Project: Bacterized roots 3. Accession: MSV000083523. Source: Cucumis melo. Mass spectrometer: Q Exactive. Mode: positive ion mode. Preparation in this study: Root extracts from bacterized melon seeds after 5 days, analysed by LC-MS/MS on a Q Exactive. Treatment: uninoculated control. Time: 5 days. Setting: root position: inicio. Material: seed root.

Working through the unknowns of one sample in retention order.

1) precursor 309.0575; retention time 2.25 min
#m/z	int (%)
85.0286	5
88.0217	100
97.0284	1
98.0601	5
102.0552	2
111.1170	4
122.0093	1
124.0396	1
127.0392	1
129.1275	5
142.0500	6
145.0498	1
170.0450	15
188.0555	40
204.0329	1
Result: Ranked ion formulas (unconfirmed): C10H17N2O5S2+ (score 0.70, explains 100%). The first would be C10H16N2O5S2 as [M+H]+. Assuming C10H17N2O5S2+: peaks explained: 170.0450 C7H8NO4+, 142.0500 C6H8NO3+, 129.1275 C8H17O+, 98.0601 C5H8NO+, 88.0217 C3H6NS+, 85.0286 C4H5O2+. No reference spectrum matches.

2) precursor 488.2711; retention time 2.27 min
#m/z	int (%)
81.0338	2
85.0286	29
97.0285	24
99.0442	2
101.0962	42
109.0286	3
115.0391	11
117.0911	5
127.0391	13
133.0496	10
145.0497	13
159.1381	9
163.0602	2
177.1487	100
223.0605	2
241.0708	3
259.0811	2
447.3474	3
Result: Ion formula probably C20H42NO12+. (p = 0.70).
Fragment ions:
- 85.0286 C4H5O2+
- 97.0285 C5H5O2+
- 101.0962 C6H13O+
- 115.0391 C5H7O3+
- 117.0911 C6H13O2+
- 127.0391 C6H7O3+
- 133.0496 C5H9O4+
- 145.0497 C6H9O4+
- 159.1381 C9H19O2+
- 177.1487 C9H21O3+

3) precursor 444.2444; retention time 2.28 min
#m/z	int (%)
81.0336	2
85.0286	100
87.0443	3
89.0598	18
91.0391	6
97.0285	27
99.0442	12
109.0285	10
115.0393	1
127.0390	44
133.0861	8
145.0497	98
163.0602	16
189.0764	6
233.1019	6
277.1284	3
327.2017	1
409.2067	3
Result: [M+NH4]+ of C18H34O11; a weak lead is CCCCCCOC1OC(COC2OC(CO)C(O)C(O)C2O)C(O)C(O)C1O or something close to it. Likely class: Fatty Acyls. (p = 0.51).
Fragment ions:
- 85.0286 C4H5O2+
- 89.0598 C4H9O2+
- 91.0391 C3H7O3+
- 97.0285 C5H5O2+
- 99.0442 C5H7O2+
- 109.0285 C6H5O2+
- 127.0390 C6H7O3+
- 133.0861 C6H13O3+
- 145.0497 C6H9O4+
- 163.0602 C6H11O5+
- 189.0764 C8H13O5+
- 233.1019 C10H17O6+
Possible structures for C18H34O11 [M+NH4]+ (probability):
- CCCCCCOC1OC(CO)C(OC2OC(CO)C(O)C(O)C2O)C(O)C1O: 0.25
- CCCCCCOC1OC(COC2OC(CO)C(O)C(O)C2O)C(O)C(O)C1O: 0.04
- none of these: 0.71

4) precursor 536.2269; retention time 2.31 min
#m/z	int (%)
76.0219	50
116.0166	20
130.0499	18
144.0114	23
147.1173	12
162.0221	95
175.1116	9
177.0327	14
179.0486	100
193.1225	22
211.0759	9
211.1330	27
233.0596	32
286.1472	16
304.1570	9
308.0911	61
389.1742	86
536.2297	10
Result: Ion C22H38N3O10S+, likely [M+H]+ of C22H37N3O10S; structure open. Likely class: Carboxylic acids and derivatives. (p = 0.81).
Fragment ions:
- 76.0219 C2H6NS+
- 116.0166 C4H6NOS+
- 130.0499 C5H8NO3+
- 144.0114 C5H6NO2S+
- 147.1173 C11H15+
- 162.0221 C5H8NO3S+
- 175.1116 C12H15O+
- 193.1225 C12H17O2+
- 211.0759 C14H11O2+
- 211.1330 C12H19O3+
- 286.1472 C14H24NO3S+
- 304.1570 C14H26NO4S+
- 308.0911 C10H18N3O6S+
- 389.1742 C17H29N2O6S+ (loss of C5H9NO4)
- 536.2297 C22H38N3O10S+ precursor

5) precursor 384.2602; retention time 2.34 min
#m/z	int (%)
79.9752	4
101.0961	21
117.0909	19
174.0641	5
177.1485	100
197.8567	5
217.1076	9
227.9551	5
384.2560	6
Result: Ion formula probably C17H38NO8+. (p = 0.58).
Fragment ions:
- 101.0961 C6H13O+
- 117.0909 C6H13O2+
- 177.1485 C9H21O3+
- 384.2560 C17H38NO8+ precursor

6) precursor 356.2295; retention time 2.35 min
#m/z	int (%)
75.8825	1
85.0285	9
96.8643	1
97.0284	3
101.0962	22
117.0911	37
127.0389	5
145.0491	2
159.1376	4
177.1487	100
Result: Ion C15H34NO8+, likely [M+NH4]+ of C15H30O8; structure open. (p = 0.72).
Fragment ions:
- 85.0285 C4H5O2+
- 101.0962 C6H13O+
- 117.0911 C6H13O2+
- 127.0389 C6H7O3+
- 159.1376 C9H19O2+ (loss of C6H15NO6)
- 177.1487 C9H21O3+ (loss of C6H13NO5)

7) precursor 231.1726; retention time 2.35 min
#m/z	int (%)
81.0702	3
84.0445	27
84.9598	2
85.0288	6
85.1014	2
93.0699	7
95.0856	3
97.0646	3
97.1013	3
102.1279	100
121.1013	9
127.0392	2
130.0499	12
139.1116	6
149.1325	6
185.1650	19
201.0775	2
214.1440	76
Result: Small ions: 149.1325 C11H17+, 139.1116 C9H15O+, 121.1013 C9H13+, 93.0699 C7H9+, 85.0288 C4H5O2+. No confident formula. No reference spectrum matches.

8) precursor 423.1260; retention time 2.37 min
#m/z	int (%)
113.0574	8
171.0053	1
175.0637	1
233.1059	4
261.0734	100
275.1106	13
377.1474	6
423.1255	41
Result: Ion C18H24NaO10+, likely [M+Na]+ of C18H24O10; structure open. Another ion of the same compound would help confirm this. (p = 0.76).
Fragment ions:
- 113.0574 C4H10NaO2+
- 261.0734 C12H14NaO5+ (loss of C6H10O5)
- 275.1106 C10H20NaO7+ (loss of C8H4O3)
- 423.1255 C18H24NaO10+ precursor

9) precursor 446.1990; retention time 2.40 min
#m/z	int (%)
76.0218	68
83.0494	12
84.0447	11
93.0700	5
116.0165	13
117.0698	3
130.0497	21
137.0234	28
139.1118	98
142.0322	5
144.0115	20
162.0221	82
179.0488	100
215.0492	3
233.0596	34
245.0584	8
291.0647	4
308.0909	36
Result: Small ions: 139.1118 C9H15O+, 130.0497 C5H8NO3+, 93.0700 C7H9+, 84.0447 C4H6NO+, 83.0494 C5H7O+. No confident formula. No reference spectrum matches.

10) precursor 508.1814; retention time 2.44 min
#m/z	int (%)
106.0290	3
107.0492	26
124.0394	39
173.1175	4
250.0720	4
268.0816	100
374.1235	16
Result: Ion C24H30NO11+, likely [M+H]+ of C24H29NO11; structure open. Likely class: Organooxygen compounds. (p = 0.85).
Fragment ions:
- 107.0492 C7H7O+
- 124.0394 C6H6NO2+
- 250.0720 C12H12NO5+
- 268.0816 C12H14NO6+
- 374.1235 C19H20NO7+ (loss of C5H10O4)

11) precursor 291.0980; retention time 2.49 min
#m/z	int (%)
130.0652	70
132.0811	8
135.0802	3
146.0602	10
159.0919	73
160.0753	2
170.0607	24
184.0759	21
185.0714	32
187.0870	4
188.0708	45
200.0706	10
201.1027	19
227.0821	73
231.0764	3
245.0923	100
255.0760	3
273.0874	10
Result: Tentatively Malonyltryptophan, O=C(O)CC(=O)NC(Cc1c[nH]c2ccccc12)C(=O)O (C14H14N2O5, [M+H]+). Likely class: Carboxylic acids and derivatives. (p = 0.68).
Fragment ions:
- 130.0652 C9H8N+ (loss of C5H7NO5)
- 132.0811 C9H10N+ (loss of C5H5NO5)
- 146.0602 C9H8NO+ (loss of C5H7NO4)
- 159.0919 C10H11N2+ (loss of C4H4O5)
- 170.0607 C11H8NO+ (loss of C3H7NO4)
- 184.0759 C12H10NO+ (loss of C2H5NO4)
- 185.0714 C11H9N2O+ (loss of C3H6O4)
- 188.0708 C11H10NO2+ (loss of C3H5NO3)
- 200.0706 C12H10NO2+ (loss of C2H5NO3)
- 201.1027 C12H13N2O+ (loss of C2H2O4)
- 227.0821 C13H11N2O2+ (loss of CH2O2 + H2O)
- 245.0923 C13H13N2O3+ (loss of CH2O2)
- 273.0874 C14H13N2O4+ (loss of H2O)
Possible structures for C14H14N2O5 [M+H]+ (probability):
- Malonyltryptophan, O=C(O)CC(=O)NC(Cc1c[nH]c2ccccc12)C(=O)O: 0.68
- none of these: 0.32

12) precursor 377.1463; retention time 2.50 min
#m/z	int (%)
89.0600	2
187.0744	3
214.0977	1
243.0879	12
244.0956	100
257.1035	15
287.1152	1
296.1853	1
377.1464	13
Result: Tentatively Riboflavin, Cc1cc2nc3c(=O)[nH]c(=O)nc-3n(CC(O)C(O)C(O)CO)c2cc1C (C17H20N4O6, [M+H]+). This scan alone may not settle the call. (p = 0.66).
Fragment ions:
- 243.0879 C12H11N4O2+ (loss of C5H10O4)
- 244.0956 C12H12N4O2+•
- 257.1035 C13H13N4O2+ (loss of C4H8O4)
- 377.1464 C17H21N4O6+ precursor
Possible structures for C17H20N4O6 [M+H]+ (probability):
- Riboflavin, Cc1cc2nc3c(=O)[nH]c(=O)nc-3n(CC(O)C(O)C(O)CO)c2cc1C: 0.66
- none of these: 0.34

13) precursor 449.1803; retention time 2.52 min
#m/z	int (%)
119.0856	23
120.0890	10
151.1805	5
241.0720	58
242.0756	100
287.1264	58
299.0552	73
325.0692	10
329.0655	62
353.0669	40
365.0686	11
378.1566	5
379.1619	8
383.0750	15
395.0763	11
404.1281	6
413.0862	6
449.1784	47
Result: Ion formula probably C18H34KO10+. Another ion of the same compound would help confirm this. Some main peaks are unassigned, so the spectrum may be mixed.

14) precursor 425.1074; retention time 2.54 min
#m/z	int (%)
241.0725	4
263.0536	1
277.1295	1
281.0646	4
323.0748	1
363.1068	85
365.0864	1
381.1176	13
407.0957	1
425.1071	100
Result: Losses from the precursor: CO2 to 381.1176. Ranked ion formulas (unconfirmed): C13H22N4O10P+ (score 0.76, explains 100%); C14H22ClN4O9+ (score 0.10, explains 100%). The first would be C13H21N4O10P as [M+H]+. Assuming C13H22N4O10P+: peaks explained: 381.1176 C12H22N4O8P+, 363.1068 C12H20N4O7P+, 241.0725 C12H9N4O2+. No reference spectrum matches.

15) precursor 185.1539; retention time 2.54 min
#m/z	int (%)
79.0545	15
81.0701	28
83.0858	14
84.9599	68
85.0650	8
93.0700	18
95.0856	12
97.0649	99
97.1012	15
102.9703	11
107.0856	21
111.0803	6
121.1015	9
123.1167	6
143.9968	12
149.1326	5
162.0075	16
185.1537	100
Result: Ion C11H21O2+, likely [M+H]+ of C11H20O2; structure open. (p = 0.78).
Fragment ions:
- 79.0545 C6H7+ (loss of C5H14O2)
- 81.0701 C6H9+ (loss of C5H12O2)
- 83.0858 C6H11+ (loss of C5H10O2)
- 85.0650 C5H9O+ (loss of C6H12O)
- 93.0700 C7H9+ (loss of C4H12O2)
- 95.0856 C7H11+ (loss of C4H10O2)
- 97.0649 C6H9O+ (loss of C5H12O)
- 97.1012 C7H13+ (loss of C4H8O2)
- 107.0856 C8H11+ (loss of C3H10O2)
- 111.0803 C7H11O+ (loss of C4H10O)
- 121.1015 C9H13+ (loss of C2H8O2)
- 123.1167 C9H15+ (loss of C2H6O2)
- 149.1326 C11H17+ (loss of 2 H2O)
- 185.1537 C11H21O2+ precursor

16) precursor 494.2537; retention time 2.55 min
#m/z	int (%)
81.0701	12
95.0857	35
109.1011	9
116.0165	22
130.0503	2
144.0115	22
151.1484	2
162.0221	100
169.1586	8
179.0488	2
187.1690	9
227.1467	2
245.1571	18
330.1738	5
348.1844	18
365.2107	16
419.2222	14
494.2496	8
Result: Losses from the precursor: C2H5NO2 to 419.2222, C5H7NO3 to 365.2107. Small ions: 169.1586 C11H21O+, 109.1011 C8H13+, 95.0857 C7H11+, 81.0701 C6H9+. No confident formula. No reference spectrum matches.

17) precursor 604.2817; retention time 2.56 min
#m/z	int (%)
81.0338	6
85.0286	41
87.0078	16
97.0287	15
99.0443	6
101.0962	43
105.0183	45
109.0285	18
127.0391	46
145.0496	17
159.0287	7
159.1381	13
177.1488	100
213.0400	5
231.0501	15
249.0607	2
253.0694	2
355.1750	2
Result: Ion formula probably C24H46NO16+. (p = 0.61).
Fragment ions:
- 81.0338 C5H5O+
- 85.0286 C4H5O2+
- 87.0078 C3H3O3+
- 97.0287 C5H5O2+
- 99.0443 C5H7O2+
- 101.0962 C6H13O+
- 105.0183 C3H5O4+
- 109.0285 C6H5O2+
- 127.0391 C6H7O3+
- 145.0496 C6H9O4+
- 159.0287 C6H7O5+
- 159.1381 C9H19O2+
- 177.1488 C9H21O3+
- 213.0400 C9H9O6+
- 231.0501 C9H11O7+

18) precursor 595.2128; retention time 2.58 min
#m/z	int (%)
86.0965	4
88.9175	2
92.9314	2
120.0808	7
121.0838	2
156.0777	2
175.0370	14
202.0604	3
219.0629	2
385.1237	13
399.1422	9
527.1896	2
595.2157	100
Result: Small ions: 120.0808 C8H10N+, 86.0965 C5H12N+. No confident formula. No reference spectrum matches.

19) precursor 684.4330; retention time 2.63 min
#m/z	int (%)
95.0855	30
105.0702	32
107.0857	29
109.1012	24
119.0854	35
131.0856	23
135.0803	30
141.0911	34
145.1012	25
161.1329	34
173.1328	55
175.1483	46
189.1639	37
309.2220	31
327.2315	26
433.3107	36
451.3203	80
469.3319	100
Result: Ion C36H62NO11+, likely [M+NH4]+ of C36H58O11; structure open. (p = 0.93).
Fragment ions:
- 95.0855 C7H11+
- 105.0702 C8H9+
- 107.0857 C8H11+
- 109.1012 C8H13+
- 119.0854 C9H11+
- 131.0856 C10H11+
- 135.0803 C9H11O+
- 141.0911 C8H13O2+
- 145.1012 C11H13+
- 161.1329 C12H17+
- 173.1328 C13H17+
- 175.1483 C13H19+
- 189.1639 C14H21+
- 309.2220 C22H29O+
- 327.2315 C22H31O2+

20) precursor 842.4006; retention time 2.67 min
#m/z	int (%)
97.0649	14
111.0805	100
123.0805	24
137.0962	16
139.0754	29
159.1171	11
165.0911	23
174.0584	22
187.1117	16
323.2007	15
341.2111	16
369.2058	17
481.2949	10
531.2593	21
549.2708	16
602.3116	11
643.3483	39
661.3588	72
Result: Small ions: 159.1171 C12H15+, 137.0962 C9H13O+, 123.0805 C8H11O+, 111.0805 C7H11O+, 97.0649 C6H9O+. No confident formula. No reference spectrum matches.

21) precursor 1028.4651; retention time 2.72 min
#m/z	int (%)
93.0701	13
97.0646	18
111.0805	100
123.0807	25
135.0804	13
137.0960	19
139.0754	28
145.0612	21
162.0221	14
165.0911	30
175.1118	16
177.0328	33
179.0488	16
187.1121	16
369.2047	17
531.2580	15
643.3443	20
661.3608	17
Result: Small ions: 145.0612 C5H9N2O3+, 137.0960 C9H13O+, 135.0804 C9H11O+, 123.0807 C8H11O+, 111.0805 C7H11O+, 97.0646 C6H9O+, 93.0701 C7H9+. No confident formula. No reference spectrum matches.

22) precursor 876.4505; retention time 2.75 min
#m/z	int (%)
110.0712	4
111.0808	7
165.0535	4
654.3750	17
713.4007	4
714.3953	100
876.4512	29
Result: Losses from the precursor: C6H10O5 to 714.3953. Small ions: 111.0808 C7H11O+. No confident formula. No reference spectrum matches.

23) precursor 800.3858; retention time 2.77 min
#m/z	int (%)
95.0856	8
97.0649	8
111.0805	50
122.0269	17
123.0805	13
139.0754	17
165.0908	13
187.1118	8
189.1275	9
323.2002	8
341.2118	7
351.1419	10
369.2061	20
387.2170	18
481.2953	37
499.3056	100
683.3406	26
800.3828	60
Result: Small ions: 123.0805 C8H11O+, 111.0805 C7H11O+, 97.0649 C6H9O+, 95.0856 C7H11+. No confident formula. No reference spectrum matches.

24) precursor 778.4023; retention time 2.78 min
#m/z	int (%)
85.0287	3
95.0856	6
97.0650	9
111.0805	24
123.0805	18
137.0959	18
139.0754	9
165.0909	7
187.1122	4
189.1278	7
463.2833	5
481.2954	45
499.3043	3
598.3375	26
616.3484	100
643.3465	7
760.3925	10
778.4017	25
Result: Ion formula probably C40H60NO14+. (p = 0.58).
Fragment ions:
- 95.0856 C7H11+
- 97.0650 C6H9O+
- 111.0805 C7H11O+
- 123.0805 C8H11O+
- 137.0959 C9H13O+
- 139.0754 C8H11O2+
- 165.0909 C10H13O2+
- 189.1278 C13H17O+
- 463.2833 C30H39O4+
- 481.2954 C30H41O5+
- 598.3375 C34H48NO8+ (loss of C6H12O6)
- 616.3484 C34H50NO9+ (loss of C6H10O5)
- 643.3465 C36H51O10+ (loss of C4H9NO4)
- 760.3925 C40H58NO13+ (loss of H2O)
- 778.4017 C40H60NO14+ precursor

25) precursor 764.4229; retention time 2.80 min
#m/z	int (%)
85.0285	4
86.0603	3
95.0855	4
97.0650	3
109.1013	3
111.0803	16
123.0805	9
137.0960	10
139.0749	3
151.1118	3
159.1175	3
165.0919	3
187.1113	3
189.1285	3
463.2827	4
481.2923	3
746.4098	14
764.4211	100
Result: Losses from the precursor: H2O to 746.4098. Small ions: 159.1175 C12H15+, 151.1118 C10H15O+, 137.0960 C9H13O+, 123.0805 C8H11O+, 111.0803 C7H11O+, 109.1013 C8H13+, 97.0650 C6H9O+, 95.0855 C7H11+, 86.0603 C4H8NO+, 85.0285 C4H5O2+. No confident formula. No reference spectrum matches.
